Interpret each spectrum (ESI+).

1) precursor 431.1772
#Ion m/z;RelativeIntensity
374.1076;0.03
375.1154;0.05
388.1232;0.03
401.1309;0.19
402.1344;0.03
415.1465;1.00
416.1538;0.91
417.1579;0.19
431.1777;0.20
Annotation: Tentatively CC(C)(C)c1ccc2oc(-c3ccc(-c4nc5cc(C(C)(C)C)ccc5o4)s3)nc2c1 (C26H26N2O2S, [M+H]+). Class: Benzoxazoles. (p = 0.59). Elutes at 2199 s.
Annotated peaks: m/z 375.1154 C22H19N2O2S+ (loss of C4H8) | m/z 401.1309 C24H21N2O2S+ (loss of C2H6) | m/z 415.1465 C25H23N2O2S+ (loss of CH4) | m/z 416.1538 C25H24N2O2S+• | m/z 431.1777 C26H27N2O2S+ precursor
Structure candidates for C26H26N2O2S [M+H]+, most likely first: CC(C)(C)c1ccc2oc(-c3ccc(-c4nc5cc(C(C)(C)C)ccc5o4)s3)nc2c1 (59%) | CC1(C)CCN2CCC(C)(C)c3c2c1cc1cc(-c2nc4ccccc4s2)c(=O)oc31 (5%) | other (36%)

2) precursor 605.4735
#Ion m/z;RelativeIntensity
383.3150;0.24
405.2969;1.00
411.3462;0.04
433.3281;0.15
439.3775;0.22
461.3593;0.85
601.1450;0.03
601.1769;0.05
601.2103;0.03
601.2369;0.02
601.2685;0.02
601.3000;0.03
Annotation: Best ion formula, uncertain: C35H66NaO6+. Elutes at 2381 s.
Annotated peaks: m/z 383.3150 C23H43O4+ | m/z 405.2969 C23H42NaO4+ | m/z 433.3281 C25H46NaO4+ | m/z 439.3775 C27H51O4+ | m/z 461.3593 C27H50NaO4+

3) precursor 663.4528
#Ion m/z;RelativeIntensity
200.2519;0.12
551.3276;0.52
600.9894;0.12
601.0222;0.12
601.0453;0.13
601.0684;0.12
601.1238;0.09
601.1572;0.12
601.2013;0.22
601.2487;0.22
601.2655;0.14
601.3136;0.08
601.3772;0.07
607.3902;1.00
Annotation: [M+H]+ of C42H63O4P; probably Tris(2,4-di-tert-butylphenyl)phosphate, CC(C)(C)c1ccc(OP(=O)(Oc2ccc(C(C)(C)C)cc2C(C)(C)C)Oc2ccc(C(C)(C)C)cc2C(C)(C)C)c(C(C)(C)C)c1 or a near isomer. (p = 0.74). Elutes at 2343 s.
Annotated peaks: m/z 551.3276 C34H48O4P+ | m/z 601.3772 C39H54O3P+ (loss of C3H10O) | m/z 607.3902 C38H56O4P+ (loss of C4H8)
Structure candidates for C42H63O4P [M+H]+, most likely first: Tris(2,4-di-tert-butylphenyl)phosphate, CC(C)(C)c1ccc(OP(=O)(Oc2ccc(C(C)(C)C)cc2C(C)(C)C)Oc2ccc(C(C)(C)C)cc2C(C)(C)C)c(C(C)(C)C)c1 (43%) | other (57%)

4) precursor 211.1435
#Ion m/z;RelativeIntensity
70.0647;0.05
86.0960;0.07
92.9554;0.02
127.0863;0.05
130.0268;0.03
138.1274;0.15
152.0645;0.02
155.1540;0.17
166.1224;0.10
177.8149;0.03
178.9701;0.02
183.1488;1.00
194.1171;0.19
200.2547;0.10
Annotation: Likely formula C11H18N2O2 ([M+H]+, ion C11H19N2O2+). (p = 0.84). Elutes at 2210 s.
Annotated peaks: m/z 70.0647 C4H8N+ | m/z 86.0960 C5H12N+ | m/z 127.0863 C6H11N2O+ (loss of C5H8O) | m/z 138.1274 C9H16N+ (loss of C2H3NO2) | m/z 155.1540 C9H19N2+ (loss of C2O2) | m/z 166.1224 C10H16NO+ (loss of CH3NO) | m/z 183.1488 C10H19N2O+ (loss of CO) | m/z 194.1171 C11H16NO2+ (loss of NH3)

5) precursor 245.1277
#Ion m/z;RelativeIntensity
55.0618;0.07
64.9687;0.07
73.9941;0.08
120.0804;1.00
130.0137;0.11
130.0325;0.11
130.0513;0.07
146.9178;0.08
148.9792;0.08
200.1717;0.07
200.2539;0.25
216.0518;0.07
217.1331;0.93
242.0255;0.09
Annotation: Best ion formula, uncertain: C14H17N2O2+. (p = 0.79). Elutes at 2409 s.
Annotated peaks: m/z 120.0804 C8H10N+ | m/z 217.1331 C13H17N2O+ (loss of CO)
Structure candidates for C14H16N2O2 [M+H]+, most likely first: cyclo(L-Phe-D-Pro), O=C1NC(Cc2ccccc2)C(=O)N2CCCC12 (30%) | CC1C(=O)N2CCCC2C(=O)N1c1ccccc1 (4%) | other (66%)

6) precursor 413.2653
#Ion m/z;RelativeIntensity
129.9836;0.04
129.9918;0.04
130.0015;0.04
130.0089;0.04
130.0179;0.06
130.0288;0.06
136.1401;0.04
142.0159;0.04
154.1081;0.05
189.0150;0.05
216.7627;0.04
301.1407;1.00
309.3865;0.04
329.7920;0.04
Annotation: Tentatively Dioctyl Phthalate, CCCCCCCCOC(=O)c1ccccc1C(=O)OCCCCCCCC or a related isomer (C24H38O4, [M+Na]+). (p = 0.57). Elutes at 2478 s.
Annotated peaks: m/z 189.0150 C8H6NaO4+ | m/z 301.1407 C16H22NaO4+

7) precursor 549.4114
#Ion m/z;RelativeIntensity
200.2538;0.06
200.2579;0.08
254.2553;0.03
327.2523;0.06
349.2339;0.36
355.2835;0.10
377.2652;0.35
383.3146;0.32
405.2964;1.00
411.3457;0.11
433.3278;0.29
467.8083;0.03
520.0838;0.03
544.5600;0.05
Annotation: Likely formula C31H58O6 ([M+Na]+, ion C31H58NaO6+). (p = 0.97). Elutes at 2295 s.
Annotated peaks: m/z 327.2523 C19H35O4+ | m/z 349.2339 C19H34NaO4+ | m/z 355.2835 C21H39O4+ | m/z 377.2652 C21H38NaO4+ | m/z 383.3146 C23H43O4+ | m/z 405.2964 C23H42NaO4+ | m/z 411.3457 C25H47O4+ | m/z 433.3278 C25H46NaO4+

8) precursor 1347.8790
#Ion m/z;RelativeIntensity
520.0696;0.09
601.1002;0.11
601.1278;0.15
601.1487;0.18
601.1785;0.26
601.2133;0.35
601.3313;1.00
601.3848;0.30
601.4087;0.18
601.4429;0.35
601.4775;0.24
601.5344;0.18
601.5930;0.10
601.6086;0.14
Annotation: The ion is C84H126NaO8P2+. Another ion of the same compound would help confirm this. Some main peaks are unassigned, so the spectrum may be mixed. Elutes at 2329 s.

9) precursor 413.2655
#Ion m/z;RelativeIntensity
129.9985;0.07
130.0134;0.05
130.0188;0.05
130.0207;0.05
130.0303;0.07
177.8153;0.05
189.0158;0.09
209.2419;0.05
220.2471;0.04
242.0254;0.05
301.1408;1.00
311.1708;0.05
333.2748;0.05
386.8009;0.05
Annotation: Tentatively Diisooctyl phthalate, CC(C)CCCCCOC(=O)c1ccccc1C(=O)OCCCCCC(C)C or a related isomer (C24H38O4, [M+Na]+). (p = 0.55). Elutes at 2569 s.
Annotated peaks: m/z 189.0158 C8H6NaO4+ | m/z 301.1408 C16H22NaO4+
Structure candidates for C24H38O4 [M+Na]+, most likely first: Dioctyl Phthalate, CCCCCCCCOC(=O)c1ccccc1C(=O)OCCCCCCCC (30%) | Diisooctyl phthalate, CC(C)CCCCCOC(=O)c1ccccc1C(=O)OCCCCCC(C)C (18%) | other (52%)

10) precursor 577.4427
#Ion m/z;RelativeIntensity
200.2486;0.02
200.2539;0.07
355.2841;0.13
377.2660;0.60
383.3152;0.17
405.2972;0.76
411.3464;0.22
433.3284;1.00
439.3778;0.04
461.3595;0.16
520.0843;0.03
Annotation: Likely formula C33H62O6 ([M+Na]+, ion C33H62NaO6+). Class: Glycerolipids. (p = 0.98). Elutes at 2335 s.
Annotated peaks: m/z 355.2841 C21H39O4+ | m/z 377.2660 C21H38NaO4+ | m/z 383.3152 C23H43O4+ | m/z 405.2972 C23H42NaO4+ | m/z 411.3464 C25H47O4+ | m/z 433.3284 C25H46NaO4+ | m/z 439.3778 C27H51O4+ | m/z 461.3595 C27H50NaO4+

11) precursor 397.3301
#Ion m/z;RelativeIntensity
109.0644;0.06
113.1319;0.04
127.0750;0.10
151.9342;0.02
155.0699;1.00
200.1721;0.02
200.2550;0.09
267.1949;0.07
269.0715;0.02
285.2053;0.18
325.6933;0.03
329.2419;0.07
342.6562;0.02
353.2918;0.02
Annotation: Likely formula C24H44O4 ([M+H]+, ion C24H45O4+). (p = 0.82). Elutes at 2181 s.
Annotated peaks: m/z 109.0644 C7H9O+ | m/z 113.1319 C8H17+ | m/z 127.0750 C7H11O2+ | m/z 155.0699 C8H11O3+ | m/z 267.1949 C16H27O3+ | m/z 285.2053 C16H29O4+
Structure candidates for C24H44O4 [M+H]+, most likely first: bis(2-ethylhexyl) cyclohexane-1,2-dicarboxylate, CCCCC(CC)COC(=O)C1CCCCC1C(=O)OCC(CC)CCCC (5%) | bis(2-ethylhexyl) cyclohexane-1,4-dicarboxylate, CCCCC(CC)COC(=O)C1CCC(C(=O)OCC(CC)CCCC)CC1 (5%) | bis(2-ethylhexyl) 2-methyl-5-methylidenehexanedioate, C=C(CCC(C)C(=O)OCC(CC)CCCC)C(=O)OCC(CC)CCCC (4%) | other (86%)

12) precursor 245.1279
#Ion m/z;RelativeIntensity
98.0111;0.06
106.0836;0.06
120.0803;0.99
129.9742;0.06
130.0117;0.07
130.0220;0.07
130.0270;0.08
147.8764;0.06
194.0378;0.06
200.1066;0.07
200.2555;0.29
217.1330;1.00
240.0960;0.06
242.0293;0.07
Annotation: Best ion formula, uncertain: C14H17N2O2+. This scan alone may not settle the call. (p = 0.77). Elutes at 2266 s.
Annotated peaks: m/z 120.0803 C8H10N+ | m/z 200.1066 C13H14NO+ (loss of CH3NO) | m/z 217.1330 C13H17N2O+ (loss of CO)
Structure candidates for C14H16N2O2 [M+H]+, most likely first: cyclo(L-Phe-D-Pro), O=C1NC(Cc2ccccc2)C(=O)N2CCCC12 (16%) | CC1C(=O)N2CCCC2C(=O)N1c1ccccc1 (3%) | other (81%)

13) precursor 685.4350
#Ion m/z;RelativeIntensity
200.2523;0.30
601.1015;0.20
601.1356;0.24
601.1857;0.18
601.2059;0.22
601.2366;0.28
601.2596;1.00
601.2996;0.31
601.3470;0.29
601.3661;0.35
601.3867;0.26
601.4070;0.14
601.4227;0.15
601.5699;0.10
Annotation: Best ion formula, uncertain: C42H63NaO4P+. Another ion of the same compound would help confirm this. Some main peaks are unassigned, so the spectrum may be mixed. Elutes at 2341 s.

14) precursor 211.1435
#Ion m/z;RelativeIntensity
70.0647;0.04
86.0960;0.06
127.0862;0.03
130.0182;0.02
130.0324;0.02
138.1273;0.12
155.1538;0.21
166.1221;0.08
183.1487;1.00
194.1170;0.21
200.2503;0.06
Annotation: Likely formula C11H18N2O2 ([M+H]+, ion C11H19N2O2+). (p = 0.86). Elutes at 2167 s.
Annotated peaks: m/z 86.0960 C5H12N+ | m/z 138.1273 C9H16N+ (loss of C2H3NO2) | m/z 155.1538 C9H19N2+ (loss of C2O2) | m/z 166.1221 C10H16NO+ (loss of CH3NO) | m/z 183.1487 C10H19N2O+ (loss of CO) | m/z 194.1170 C11H16NO2+ (loss of NH3)

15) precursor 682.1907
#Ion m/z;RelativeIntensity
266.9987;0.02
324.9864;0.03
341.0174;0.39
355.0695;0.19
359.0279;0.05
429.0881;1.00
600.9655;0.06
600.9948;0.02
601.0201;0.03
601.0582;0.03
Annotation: Reads as siloxane background ion. (p = 0.95). Elutes at 2311 s.

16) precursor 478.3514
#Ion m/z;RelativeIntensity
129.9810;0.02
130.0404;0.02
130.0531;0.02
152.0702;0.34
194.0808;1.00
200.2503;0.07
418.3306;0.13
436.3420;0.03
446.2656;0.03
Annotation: Best ion formula, uncertain: C28H48NO5+. (p = 0.56). Elutes at 2166 s.
Annotated peaks: m/z 152.0702 C8H10NO2+ | m/z 194.0808 C10H12NO3+ | m/z 418.3306 C26H44NO3+ (loss of C2H4O2)

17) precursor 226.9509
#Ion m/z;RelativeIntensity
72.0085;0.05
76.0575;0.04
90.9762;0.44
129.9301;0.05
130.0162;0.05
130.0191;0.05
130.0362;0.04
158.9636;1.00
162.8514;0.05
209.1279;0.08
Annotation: Reads as inorganic or metal-containing ion. (p = 0.65). Elutes at 2683 s.

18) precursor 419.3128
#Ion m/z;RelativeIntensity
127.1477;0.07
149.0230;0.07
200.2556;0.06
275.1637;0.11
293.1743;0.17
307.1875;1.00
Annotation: Best ion formula, uncertain: C24H44NaO4+. (p = 0.69). Elutes at 2180 s.
Annotated peaks: m/z 127.1477 C9H19+ | m/z 307.1875 C16H28NaO4+

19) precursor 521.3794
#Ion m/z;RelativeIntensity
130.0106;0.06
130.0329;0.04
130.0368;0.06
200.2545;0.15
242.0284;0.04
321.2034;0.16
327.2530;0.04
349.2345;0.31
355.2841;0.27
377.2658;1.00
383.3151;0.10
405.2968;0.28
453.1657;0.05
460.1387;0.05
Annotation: Likely formula C29H54O6 ([M+Na]+, ion C29H54NaO6+). (p = 0.75). Elutes at 2251 s.
Annotated peaks: m/z 321.2034 C17H30NaO4+ | m/z 327.2530 C19H35O4+ | m/z 349.2345 C19H34NaO4+ | m/z 355.2841 C21H39O4+ | m/z 377.2658 C21H38NaO4+ | m/z 383.3151 C23H43O4+ | m/z 405.2968 C23H42NaO4+

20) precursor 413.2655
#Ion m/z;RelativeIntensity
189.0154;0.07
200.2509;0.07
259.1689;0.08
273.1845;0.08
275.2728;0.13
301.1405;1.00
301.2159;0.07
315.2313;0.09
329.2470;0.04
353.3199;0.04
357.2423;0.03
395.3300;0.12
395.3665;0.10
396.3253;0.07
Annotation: Tentatively Diisooctyl phthalate, CC(C)CCCCCOC(=O)c1ccccc1C(=O)OCCCCCC(C)C or a related isomer (C24H38O4, [M+Na]+). Class: Benzene and substituted derivatives. (p = 0.55). Elutes at 2169 s.
Annotated peaks: m/z 189.0154 C8H6NaO4+ | m/z 259.1689 C17H23O2+ | m/z 273.1845 C18H25O2+ | m/z 275.2728 C20H35+ | m/z 301.1405 C16H22NaO4+ | m/z 301.2159 C20H29O2+ | m/z 315.2313 C21H31O2+ (loss of C3H7NaO2) | m/z 329.2470 C22H33O2+ (loss of C2H5NaO2)
Structure candidates for C24H38O4 [M+Na]+, most likely first: Diisooctyl phthalate, CC(C)CCCCCOC(=O)c1ccccc1C(=O)OCCCCCC(C)C (34%) | Dioctyl Phthalate, CCCCCCCCOC(=O)c1ccccc1C(=O)OCCCCCCCC (15%) | CCCCCCC(C)OC(=O)c1ccccc1C(=O)OC(C)CCCCCC (5%) | other (46%)

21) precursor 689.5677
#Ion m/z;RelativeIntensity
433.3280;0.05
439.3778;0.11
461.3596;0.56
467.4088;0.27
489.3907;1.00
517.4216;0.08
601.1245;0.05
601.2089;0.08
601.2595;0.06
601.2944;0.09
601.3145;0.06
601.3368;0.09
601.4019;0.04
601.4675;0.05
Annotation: Likely formula C41H78O6 ([M+Na]+, ion C41H78NaO6+). (p = 0.89). Elutes at 2589 s.
Annotated peaks: m/z 433.3280 C25H46NaO4+ | m/z 439.3778 C27H51O4+ | m/z 461.3596 C27H50NaO4+ | m/z 467.4088 C29H55O4+ | m/z 489.3907 C29H54NaO4+ | m/z 517.4216 C31H58NaO4+

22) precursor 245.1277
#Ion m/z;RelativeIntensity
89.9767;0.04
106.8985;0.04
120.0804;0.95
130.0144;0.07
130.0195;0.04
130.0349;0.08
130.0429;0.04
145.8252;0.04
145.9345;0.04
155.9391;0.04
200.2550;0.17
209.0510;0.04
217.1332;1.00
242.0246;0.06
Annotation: The ion is C14H17N2O2+. This scan alone may not settle the call. (p = 0.92). Elutes at 2246 s.
Annotated peaks: m/z 120.0804 C8H10N+ | m/z 217.1332 C13H17N2O+ (loss of CO)
Structure candidates for C14H16N2O2 [M+H]+, most likely first: cyclo(L-Phe-D-Pro), O=C1NC(Cc2ccccc2)C(=O)N2CCCC12 (35%) | CC1C(=O)N2CCCC2C(=O)N1c1ccccc1 (7%) | other (58%)

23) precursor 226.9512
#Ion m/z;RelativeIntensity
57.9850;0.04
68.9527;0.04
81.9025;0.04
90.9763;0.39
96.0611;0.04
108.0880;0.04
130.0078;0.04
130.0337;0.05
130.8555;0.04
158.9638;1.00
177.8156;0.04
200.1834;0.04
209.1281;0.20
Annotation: Reads as inorganic or metal-containing ion. (p = 0.65). Elutes at 2495 s.

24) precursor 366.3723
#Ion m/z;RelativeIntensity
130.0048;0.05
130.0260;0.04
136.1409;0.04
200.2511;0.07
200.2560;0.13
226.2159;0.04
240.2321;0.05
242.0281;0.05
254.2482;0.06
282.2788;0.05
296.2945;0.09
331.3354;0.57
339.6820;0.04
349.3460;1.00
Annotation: Best ion formula, uncertain: C24H48NO+. (p = 0.85). Elutes at 2236 s.
Annotated peaks: m/z 240.2321 C15H30NO+ | m/z 254.2482 C16H32NO+ | m/z 282.2788 C18H36NO+ (loss of C6H12) | m/z 296.2945 C19H38NO+ (loss of C5H10) | m/z 331.3354 C24H43+ (loss of H2O + NH3) | m/z 349.3460 C24H45O+ (loss of NH3)

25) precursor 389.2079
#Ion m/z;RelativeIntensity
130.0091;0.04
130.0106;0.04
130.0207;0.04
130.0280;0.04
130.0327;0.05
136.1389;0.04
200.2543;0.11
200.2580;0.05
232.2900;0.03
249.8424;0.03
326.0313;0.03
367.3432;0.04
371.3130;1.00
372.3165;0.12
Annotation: The ion is C24H30NaO3+. Another ion of the same compound would help confirm this. Some main peaks are unassigned, so the spectrum may be mixed. Elutes at 2165 s.

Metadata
Species: Streptomyces tendae
Acquired on: LTQ Orbitrap XL
Strain: VITAKN
Method: LTQ Orbitrap XL
Extract: ethyl acetate
Genome: PRJNA600621
Material: culture supernatant extract
Medium: AM3 medium with 3% sea salt
Data set: Streptomyces tendae VITAKN with quorum sensing inhibitory activity
Accession: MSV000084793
